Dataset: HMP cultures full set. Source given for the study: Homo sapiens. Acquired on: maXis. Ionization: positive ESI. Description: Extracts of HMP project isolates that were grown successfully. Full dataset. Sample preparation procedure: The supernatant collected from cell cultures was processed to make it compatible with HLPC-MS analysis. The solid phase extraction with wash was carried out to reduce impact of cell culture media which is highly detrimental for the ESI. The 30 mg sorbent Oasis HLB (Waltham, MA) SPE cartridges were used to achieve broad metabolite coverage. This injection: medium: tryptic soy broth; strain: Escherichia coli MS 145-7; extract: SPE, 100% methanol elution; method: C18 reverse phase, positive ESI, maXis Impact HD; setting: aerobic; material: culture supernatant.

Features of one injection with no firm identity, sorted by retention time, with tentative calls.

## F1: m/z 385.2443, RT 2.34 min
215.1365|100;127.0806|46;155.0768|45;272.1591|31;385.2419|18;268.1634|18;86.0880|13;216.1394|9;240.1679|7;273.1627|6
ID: Ion C18H33N4O5+, likely [M+H]+ of C18H32N4O5; structure open.

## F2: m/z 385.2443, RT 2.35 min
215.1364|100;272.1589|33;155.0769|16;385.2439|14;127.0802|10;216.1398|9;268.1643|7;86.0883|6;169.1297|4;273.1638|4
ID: Ion formula C18H33N4O5+; adduct and structure open. A better scan would help confirm this.

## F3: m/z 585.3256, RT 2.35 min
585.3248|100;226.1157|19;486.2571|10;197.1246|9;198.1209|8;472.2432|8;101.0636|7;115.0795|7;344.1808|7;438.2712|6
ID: Tentatively CC(C)CC(NC(=O)C(CCC(N)=O)NC(=O)C1CCCN1C(=O)C(N)C(C)C)C(=O)NC(CCC(=O)O)C(=O)O or a related isomer (C26H44N6O9, [M+H]+).
Chance of each structure for C26H44N6O9 [M+H]+: CC(C)CC(NC(=O)C(CCC(N)=O)NC(=O)C1CCCN1C(=O)C(N)C(C)C)C(=O)NC(CCC(=O)O)C(=O)O, p=21%; CCC(C)C(NC(=O)C(CCC(N)=O)NC(=O)C1CCCN1C(=O)C(N)C(C)C)C(=O)NC(CCC(=O)O)C(=O)O (in silico), p=4%; not listed, p=75%
Annotated peaks: 585.3248 = C26H45N6O9+ (precursor); 472.2432 = C25H34N3O6+; 344.1808 = C15H26N3O6+; 198.1209 = C7H14N6O+•; 197.1246 = C5H17N4O4+

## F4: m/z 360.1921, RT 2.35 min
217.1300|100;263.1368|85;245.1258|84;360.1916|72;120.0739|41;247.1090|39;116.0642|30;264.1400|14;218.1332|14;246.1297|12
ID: Tentatively Pro-Phe-Pro, O=C(NC(Cc1ccccc1)C(=O)N1CCCC1C(=O)O)C1CCCN1 or a related isomer (C19H25N3O4, [M+H]+).
Chance of each structure for C19H25N3O4 [M+H]+: Pro-Phe-Pro, O=C(NC(Cc1ccccc1)C(=O)N1CCCC1C(=O)O)C1CCCN1, p=64%; Phe-Pro-Pro, NC(Cc1ccccc1)C(=O)N1CCCC1C(=O)N1CCCC1C(=O)O, p=8%; not listed, p=28%
Annotated peaks: 360.1916 = C19H26N3O4+ (precursor); 263.1368 = C14H19N2O3+; 247.1090 = C16H13N3+•; 245.1258 = C14H17N2O2+

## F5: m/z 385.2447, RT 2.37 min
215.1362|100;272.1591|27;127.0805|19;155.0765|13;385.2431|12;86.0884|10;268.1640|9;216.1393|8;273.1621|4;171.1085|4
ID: Ion formula C18H33N4O5+; adduct and structure open. A better scan would help confirm this.

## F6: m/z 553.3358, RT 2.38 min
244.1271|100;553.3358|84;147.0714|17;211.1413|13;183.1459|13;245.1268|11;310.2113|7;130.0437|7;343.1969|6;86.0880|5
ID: Tentatively CC(C)CC(N)C(=O)N1CCCC1C(=O)NC(C(=O)N1CCCC1C(=O)NC(CCC(N)=O)C(=O)O)C(C)C or a related isomer (C26H44N6O7, [M+H]+).
Chance of each structure for C26H44N6O7 [M+H]+: CC(C)CC(N)C(=O)N1CCCC1C(=O)NC(C(=O)N1CCCC1C(=O)NC(CCC(N)=O)C(=O)O)C(C)C, p=54%; CCC(C)C(N)C(=O)N1CCCC1C(=O)NC(C(=O)N1CCCC1C(=O)NC(CCC(N)=O)C(=O)O)C(C)C (in silico), p=7%; not listed, p=39%
Annotated peaks: 553.3358 = C26H45N6O7+ (precursor); 343.1969 = C15H27N4O5+; 310.2113 = C16H28N3O3+; 245.1268 = C14H17N2O2+; 211.1413 = C9H17N5O+•

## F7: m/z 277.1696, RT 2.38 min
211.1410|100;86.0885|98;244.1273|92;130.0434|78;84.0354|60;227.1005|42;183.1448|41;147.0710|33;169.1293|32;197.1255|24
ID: Best ion formula, uncertain: C19H21N2+. A better scan would help confirm this. Some main peaks are unassigned, so the spectrum may be mixed.

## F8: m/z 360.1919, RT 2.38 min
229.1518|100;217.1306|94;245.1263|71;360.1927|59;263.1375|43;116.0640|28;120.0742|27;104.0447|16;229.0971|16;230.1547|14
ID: Best ion formula, uncertain: C19H26N3O4+.
Chance of each structure for C19H25N3O4 [M+H]+: Pro-Phe-Pro, O=C(NC(Cc1ccccc1)C(=O)N1CCCC1C(=O)O)C1CCCN1, p=19%; Pro-Pro-Phe, O=C(O)C(Cc1ccccc1)NC(=O)C1CCCN1C(=O)C1CCCN1, p=4%; CN1C(=O)C(CO)N(C)C(=O)C2CCCN2C(=O)C1Cc1ccccc1 (in silico), p=3%; not listed, p=74%
Annotated peaks: 360.1927 = C19H26N3O4+ (precursor); 263.1375 = C14H19N2O3+; 245.1263 = C14H17N2O2+; 229.0971 = C13H13N2O2+
